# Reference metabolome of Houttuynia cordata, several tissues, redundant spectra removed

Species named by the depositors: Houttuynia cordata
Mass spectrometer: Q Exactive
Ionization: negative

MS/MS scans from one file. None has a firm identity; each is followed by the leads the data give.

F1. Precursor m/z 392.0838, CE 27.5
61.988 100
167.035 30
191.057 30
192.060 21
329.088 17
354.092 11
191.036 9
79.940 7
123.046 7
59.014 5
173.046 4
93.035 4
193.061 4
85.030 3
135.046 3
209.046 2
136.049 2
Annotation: By mass alone: 123.046 C7H7O2-, 59.014 C2H3O2-.

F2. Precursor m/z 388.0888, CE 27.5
61.988 100
88.988 12 C2HO4-
191.056 10 C7H11O6-
59.014 5 C2H3O2-
135.045 5 C8H7O2-
209.082 3
179.035 3
173.045 2
Annotation: Ion formula probably C15H18NO11-.

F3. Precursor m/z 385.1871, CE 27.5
307.155 100 C17H23O5- (C2H6O3 lost)
279.160 18 C16H23O4-
195.176 15 C13H23O-
251.165 13 C15H23O3-
308.158 11
235.171 6 C15H23O2-
339.181 6 C18H27O6- (CH2O2 lost)
69.035 6 C4H5O-
111.009 5 C5H3O3-
223.170 5 C14H23O2-
249.150 5 C15H21O3-
263.165 5 C16H23O3-
83.014 4 C4H3O2-
135.030 4
211.170 4
207.175 3
193.161 3
326.153 3
85.030 3
59.014 3
112.988 3
142.999 2
124.017 2
67.019 2
131.083 2
173.009 2
280.163 2
71.014 2
108.022 2
152.012 2
367.178 2
Annotation: Ion formula probably C19H29O8-.

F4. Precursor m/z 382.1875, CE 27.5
382.187 100 precursor
124.004 34
140.036 29 C6H6NO3-
168.031 24 C7H6NO4-
276.161 14 C16H22NO3-
322.167 13 C17H24NO5- (C2H4O2 lost)
220.171 10 C14H22NO-
228.052 5 C9H10NO6-
294.171 4 C16H24NO4- (C3H4O3 lost)
112.004 4 C4H2NO3-
278.177 4 C16H24NO3-
68.014 4 C3H2NO-
65.999 3 C3NO-
82.030 3 C4H4NO-
88.988 3 C2HO4-
96.009 3 C4H2NO2-
124.041 3 C6H6NO2-
224.165 3 C13H22NO2-
184.025 2 C7H6NO5-
96.046 2 C5H6NO-
260.166 2 C16H22NO2-
69.035 2 C4H5O-
236.166 2 C14H22NO2-
84.009 2 C3H2NO2-
66.035 2 C4H4N-
169.160 2 C11H21O-
200.057 2 C8H10NO5-
122.025 1 C6H4NO2-
197.155 1 C12H21O2-
222.149 1
71.081 1
196.171 1
354.190 1
59.014 1
68.998 1
112.041 1
Annotation: Ion formula probably C19H28NO7-.

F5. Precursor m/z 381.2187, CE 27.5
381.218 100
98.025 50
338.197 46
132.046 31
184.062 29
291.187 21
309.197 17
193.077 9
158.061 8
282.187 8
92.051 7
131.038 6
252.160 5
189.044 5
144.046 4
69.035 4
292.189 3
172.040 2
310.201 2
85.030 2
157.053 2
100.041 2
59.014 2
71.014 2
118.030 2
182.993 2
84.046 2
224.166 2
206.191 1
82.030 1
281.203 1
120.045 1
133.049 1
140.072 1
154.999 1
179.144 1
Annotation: By mass alone: 98.025 C4H4NO2-, 92.051 C6H6N-, 69.035 C4H5O-.

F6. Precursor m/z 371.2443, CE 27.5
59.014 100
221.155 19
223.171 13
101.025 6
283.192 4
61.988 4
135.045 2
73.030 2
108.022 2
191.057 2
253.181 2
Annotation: Ranked ion formulas (unconfirmed): C20H35O6- (score 0.66, explains 87%); C21H31N4O2- (score 0.09, explains 72%). If right, neutral C20H36O6, [M-H]-. If C20H35O6-: peaks explained: 283.192 C16H27O4-, 223.171 C14H23O2-, 221.155 C14H21O2-, 101.025 C4H5O3-, 59.014 C2H3O2-.

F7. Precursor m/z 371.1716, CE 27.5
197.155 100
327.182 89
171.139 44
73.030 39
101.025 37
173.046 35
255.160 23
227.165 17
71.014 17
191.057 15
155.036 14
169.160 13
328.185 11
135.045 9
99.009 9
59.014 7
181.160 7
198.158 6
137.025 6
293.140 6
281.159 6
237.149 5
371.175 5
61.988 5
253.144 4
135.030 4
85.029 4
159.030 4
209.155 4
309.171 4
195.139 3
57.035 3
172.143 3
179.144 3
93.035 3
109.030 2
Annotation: Neutral losses: CO2 to 327.182. Ranked ion formulas (unconfirmed): C18H27O8- (score 0.83, explains 94%). If C18H27O8-: fragment formulas: 327.182 C17H27O6-, 293.140 C16H21O5-, 255.160 C14H23O4-, 227.165 C13H23O3-, 197.155 C12H21O2-, 191.057 C7H11O6-, 181.160 C12H21O-, 173.046 C7H9O5-, 171.139 C10H19O2-, 169.160 C11H21O-, 155.036 C7H7O4-, 137.025 C7H5O3-, 135.045 C8H7O2-, 135.030 C4H7O5-, 101.025 C4H5O3-, 99.009 C4H3O3-, 73.030 C3H5O2-, 71.014 C3H3O2-, 59.014 C2H3O2-.

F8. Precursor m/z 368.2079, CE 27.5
238.181 100 C14H24NO2-
211.171 50 C13H23O2-
280.228 38 C17H30NO2- (C2O4 lost)
324.218 26 C18H30NO4- (CO2 lost)
70.030 16 C3H4NO-
239.185 9
368.208 8 precursor
156.067 7 C7H10NO3-
193.160 7 C13H21O-
112.077 6 C6H10NO-
112.041 5 C5H6NO2-
61.988 5
212.174 4
281.232 4
325.221 4
68.014 3
138.056 2
96.009 2
Annotation: Ion formula probably C19H30NO6-.
